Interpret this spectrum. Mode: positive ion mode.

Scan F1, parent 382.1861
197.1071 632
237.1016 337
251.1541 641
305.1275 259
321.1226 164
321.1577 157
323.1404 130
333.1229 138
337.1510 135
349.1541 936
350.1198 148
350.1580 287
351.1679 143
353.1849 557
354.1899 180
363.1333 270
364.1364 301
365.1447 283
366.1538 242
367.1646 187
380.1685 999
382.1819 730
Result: No confident match or formula. Retention 20.7 min.

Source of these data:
Sample origin: Mitragyna speciosa
Mass spectrometer: Q Exactive Plus
Strain: red vein
Method: positive mode, Q Exactive Plus
Material: leaf
Study: Mitragyna speciosa alkaloid fraction from MeOH crude extract
Tags: Natural Product
Repository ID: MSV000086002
